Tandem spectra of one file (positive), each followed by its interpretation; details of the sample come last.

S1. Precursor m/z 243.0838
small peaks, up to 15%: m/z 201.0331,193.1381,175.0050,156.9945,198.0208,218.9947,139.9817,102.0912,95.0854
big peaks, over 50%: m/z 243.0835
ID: No confident match or formula. Eluted at 0.7 min.

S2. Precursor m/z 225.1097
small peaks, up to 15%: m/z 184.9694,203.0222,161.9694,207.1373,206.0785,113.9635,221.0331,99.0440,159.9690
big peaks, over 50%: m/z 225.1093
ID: Best ion formula, uncertain: C10H18NaO4+. A better scan would help confirm this. Eluted at 0.7 min.

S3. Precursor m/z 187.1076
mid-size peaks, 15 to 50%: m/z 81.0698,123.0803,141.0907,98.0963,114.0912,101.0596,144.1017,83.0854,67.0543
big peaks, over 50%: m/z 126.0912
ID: Precursor loses HNCO to 144.1017. Ion C8H15N2O3+, likely [M+H]+ of C8H14N2O3; structure open. Eluted at 0.7 min.

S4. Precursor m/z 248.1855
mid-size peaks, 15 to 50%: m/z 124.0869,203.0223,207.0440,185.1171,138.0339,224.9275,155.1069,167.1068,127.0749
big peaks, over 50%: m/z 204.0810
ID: Best ion formula, uncertain: C12H26NO4+. Some main peaks are unassigned, so the spectrum may be mixed. Eluted at 0.7 min.

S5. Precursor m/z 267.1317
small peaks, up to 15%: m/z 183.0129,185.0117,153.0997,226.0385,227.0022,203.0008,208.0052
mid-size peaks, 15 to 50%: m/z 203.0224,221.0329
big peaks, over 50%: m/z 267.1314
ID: The ion is C11H20N2NaO4+. This ion alone may not settle the call. Eluted at 0.7 min.

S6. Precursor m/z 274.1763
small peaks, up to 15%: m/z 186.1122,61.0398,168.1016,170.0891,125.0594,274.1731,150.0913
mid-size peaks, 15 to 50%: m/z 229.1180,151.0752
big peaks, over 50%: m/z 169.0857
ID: Precursor loses C2H7N to 229.1180. Low-mass fragments fit 151.0752 C9H11O2+. Formula candidates: C12H24N3O4+ 0.15. Eluted at 0.7 min.

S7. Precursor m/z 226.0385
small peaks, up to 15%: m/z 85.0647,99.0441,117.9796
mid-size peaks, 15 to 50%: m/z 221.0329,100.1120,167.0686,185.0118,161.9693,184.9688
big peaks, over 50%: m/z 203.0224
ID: Low-mass fragments fit 99.0441 C5H7O2+, 85.0647 C5H9O+. Eluted at 0.7 min.

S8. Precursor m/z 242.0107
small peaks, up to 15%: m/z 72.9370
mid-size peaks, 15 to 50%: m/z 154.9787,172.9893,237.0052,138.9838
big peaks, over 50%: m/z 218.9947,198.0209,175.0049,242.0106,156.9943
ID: Likely iron adduct ion: FeC8H12NO4+. Eluted at 0.7 min.

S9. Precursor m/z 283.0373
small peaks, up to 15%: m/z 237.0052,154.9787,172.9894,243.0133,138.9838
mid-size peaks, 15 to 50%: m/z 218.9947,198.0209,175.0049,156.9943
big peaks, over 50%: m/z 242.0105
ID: Likely iron adduct ion: FeC10H15N2O4+. Eluted at 0.7 min.

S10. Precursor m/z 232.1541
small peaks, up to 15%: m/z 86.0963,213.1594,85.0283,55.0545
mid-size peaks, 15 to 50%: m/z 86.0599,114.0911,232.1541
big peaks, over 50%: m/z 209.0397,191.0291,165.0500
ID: Precursor loses C6H10O4 to 86.0963. The ion is C11H22NO4+. A better scan would help confirm this. Some main peaks are unassigned, so the spectrum may be mixed. Eluted at 0.7 min.

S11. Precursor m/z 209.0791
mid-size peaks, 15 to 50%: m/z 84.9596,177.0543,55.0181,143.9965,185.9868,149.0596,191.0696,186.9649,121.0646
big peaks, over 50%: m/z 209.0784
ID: Precursor loses H2O to 191.0696. Best ion formula, uncertain: C9H14NaO4+. A better scan would help confirm this. Eluted at 0.7 min.

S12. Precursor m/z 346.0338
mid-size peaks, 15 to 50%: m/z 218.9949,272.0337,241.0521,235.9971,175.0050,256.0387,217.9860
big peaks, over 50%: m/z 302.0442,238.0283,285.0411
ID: Likely iron adduct ion: FeC12H18O8+. Eluted at 0.7 min.

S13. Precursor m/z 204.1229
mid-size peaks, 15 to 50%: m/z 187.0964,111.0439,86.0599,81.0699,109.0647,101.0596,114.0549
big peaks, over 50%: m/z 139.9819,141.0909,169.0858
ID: Precursor loses NH3 to 187.0964, H2O + NH3 to 169.0858. The ion is C9H18NO4+. Eluted at 0.7 min.

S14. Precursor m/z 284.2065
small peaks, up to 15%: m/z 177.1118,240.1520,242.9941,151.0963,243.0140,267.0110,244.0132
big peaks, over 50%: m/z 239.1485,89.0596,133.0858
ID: Precursor loses C2H7N to 239.1485. [M+NH4]+ of C12H26O6; best candidate, uncertain: 3,6,9,12,15-Pentaoxaheptadecan-1-ol, CCOCCOCCOCCOCCOCCO. Likely class: Organooxygen compounds. Eluted at 0.7 min.
Chance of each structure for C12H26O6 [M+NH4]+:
  3,6,9,12,15-Pentaoxaheptadecan-1-ol, CCOCCOCCOCCOCCOCCO, p=54%
  not listed, p=46%

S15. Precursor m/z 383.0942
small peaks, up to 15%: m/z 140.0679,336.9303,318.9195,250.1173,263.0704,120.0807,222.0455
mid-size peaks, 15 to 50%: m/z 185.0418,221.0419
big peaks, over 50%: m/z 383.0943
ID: Precursor loses C6H10O5 to 221.0419. Likely COc1cc(C(=O)OC2OC(CO)C(O)C(O)C2O)cc(O)c1OC or a close isomer (C15H20O10, [M+Na]+). Eluted at 0.8 min.
Chance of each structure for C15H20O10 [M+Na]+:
  Benzoic acid + 1O, 2MeO, O-Hex, COc1cc(C(=O)OC2OC(CO)C(O)C(O)C2O)cc(OC)c1O, p=11%
  Glucosyringic acid, COc1cc(C(=O)O)cc(OC)c1OC1OC(CO)C(O)C(O)C1O, p=10%
  COc1cc(C(=O)OC2OC(CO)C(O)C(O)C2O)cc(O)c1OC, p=6%
  not listed, p=73%

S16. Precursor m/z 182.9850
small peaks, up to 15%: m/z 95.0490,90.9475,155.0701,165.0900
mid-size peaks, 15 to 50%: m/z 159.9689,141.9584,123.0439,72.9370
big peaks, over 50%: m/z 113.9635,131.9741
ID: Likely iron adduct ion: FeC5H7N2O2+. A better scan would help confirm this. Eluted at 0.8 min.

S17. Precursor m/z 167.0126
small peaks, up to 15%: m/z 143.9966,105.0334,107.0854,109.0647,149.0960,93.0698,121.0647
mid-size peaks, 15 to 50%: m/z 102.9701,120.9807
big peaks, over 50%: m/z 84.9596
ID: Reads as inorganic or metal-containing ion. Eluted at 0.8 min.

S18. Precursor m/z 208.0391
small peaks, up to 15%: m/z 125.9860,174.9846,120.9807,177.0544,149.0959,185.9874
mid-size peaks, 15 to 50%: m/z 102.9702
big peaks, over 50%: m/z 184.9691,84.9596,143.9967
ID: No annotation. Eluted at 0.8 min.

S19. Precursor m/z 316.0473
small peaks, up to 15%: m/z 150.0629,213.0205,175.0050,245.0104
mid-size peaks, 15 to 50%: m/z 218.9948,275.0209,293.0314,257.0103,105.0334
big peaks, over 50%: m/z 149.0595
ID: Likely calcium adduct ion: CaC8H19NO7Cl+. Eluted at 0.8 min.

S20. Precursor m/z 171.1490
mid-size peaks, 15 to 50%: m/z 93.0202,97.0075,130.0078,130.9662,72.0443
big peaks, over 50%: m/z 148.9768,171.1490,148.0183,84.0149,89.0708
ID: The ion is C9H19N2O+. A better scan would help confirm this. Some main peaks are unassigned, so the spectrum may be mixed. Eluted at 0.8 min.

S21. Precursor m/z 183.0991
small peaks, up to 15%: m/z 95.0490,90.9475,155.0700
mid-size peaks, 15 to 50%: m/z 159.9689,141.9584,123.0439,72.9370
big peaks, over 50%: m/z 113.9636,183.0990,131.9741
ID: Best ion formula, uncertain: C6H11N6O+. A better scan would help confirm this. Some main peaks are unassigned, so the spectrum may be mixed. Eluted at 0.8 min.

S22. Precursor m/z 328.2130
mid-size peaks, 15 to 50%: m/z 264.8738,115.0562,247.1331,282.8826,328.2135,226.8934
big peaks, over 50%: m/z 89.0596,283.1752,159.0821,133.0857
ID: Low-mass fragments fit 133.0857 C6H13O3+, 89.0596 C4H9O2+. Eluted at 0.9 min.

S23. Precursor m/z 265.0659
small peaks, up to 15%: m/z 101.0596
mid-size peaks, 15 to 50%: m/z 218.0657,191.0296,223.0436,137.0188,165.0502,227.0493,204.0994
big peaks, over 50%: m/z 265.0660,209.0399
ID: Formula candidates: C8H13N2O8+ 0.77. If right, neutral C8H12N2O8, [M+H]+. Eluted at 0.9 min.

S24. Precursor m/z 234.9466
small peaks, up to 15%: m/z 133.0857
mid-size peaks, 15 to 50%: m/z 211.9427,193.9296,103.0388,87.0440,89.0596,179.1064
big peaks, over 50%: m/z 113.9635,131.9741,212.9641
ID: Reads as inorganic or metal-containing ion. A better scan would help confirm this. Eluted at 0.9 min.

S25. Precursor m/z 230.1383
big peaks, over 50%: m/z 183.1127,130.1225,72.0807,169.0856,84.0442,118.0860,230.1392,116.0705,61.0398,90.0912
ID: Assigned ions: 169.0856 C9H13O3+, 130.1225 C7H16NO+, 72.0807 C4H10N+. Best ion formula, uncertain: C11H20NO4+. Eluted at 0.9 min.

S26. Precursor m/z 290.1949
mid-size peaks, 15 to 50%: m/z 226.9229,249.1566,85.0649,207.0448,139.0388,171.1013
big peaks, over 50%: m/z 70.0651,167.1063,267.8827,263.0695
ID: Low-mass fragments fit 171.1013 C9H15O3+, 85.0649 C5H9O+, 70.0651 C4H8N+. Eluted at 0.9 min.

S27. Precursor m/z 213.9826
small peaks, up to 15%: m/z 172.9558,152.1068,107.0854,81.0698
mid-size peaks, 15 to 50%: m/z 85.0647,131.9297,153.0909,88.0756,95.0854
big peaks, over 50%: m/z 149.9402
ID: No annotation. Eluted at 0.9 min.

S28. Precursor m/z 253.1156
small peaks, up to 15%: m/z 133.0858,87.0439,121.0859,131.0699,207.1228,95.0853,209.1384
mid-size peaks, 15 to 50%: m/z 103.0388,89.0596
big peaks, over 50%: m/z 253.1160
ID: Best ion formula, uncertain: C10H18N2NaO4+. The call may need more than this one scan. Eluted at 0.9 min.
Chance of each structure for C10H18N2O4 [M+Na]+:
  N,N'-Diacetyl-lysine, CC(=O)NCCCCC(NC(C)=O)C(=O)O, p=45%
  not listed, p=55%

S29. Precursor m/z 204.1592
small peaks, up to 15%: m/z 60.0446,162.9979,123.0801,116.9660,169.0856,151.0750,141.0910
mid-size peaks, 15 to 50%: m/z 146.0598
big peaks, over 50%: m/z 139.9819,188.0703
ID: Best ion formula, uncertain: C10H22NO3+. A better scan would help confirm this. Some main peaks are unassigned, so the spectrum may be mixed. Eluted at 0.9 min.

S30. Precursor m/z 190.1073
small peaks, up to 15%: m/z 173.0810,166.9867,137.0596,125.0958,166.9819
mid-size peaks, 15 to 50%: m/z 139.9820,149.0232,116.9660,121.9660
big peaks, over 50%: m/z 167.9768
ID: Precursor loses NH3 to 173.0810. Assigned ions: 173.0810 C8H13O4+, 137.0596 C8H9O2+. Ion C8H16NO4+, likely [M+NH4]+ of C8H12O4; structure open. Some main peaks are unassigned, so the spectrum may be mixed. Eluted at 0.9 min.

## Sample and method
MS platform: Q Exactive
Preparation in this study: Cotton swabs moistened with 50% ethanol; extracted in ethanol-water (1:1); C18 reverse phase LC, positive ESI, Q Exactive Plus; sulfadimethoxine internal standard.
Sample metadata: run type: pooled QC; method: C18 positive ESI Q Exactive Plus
Data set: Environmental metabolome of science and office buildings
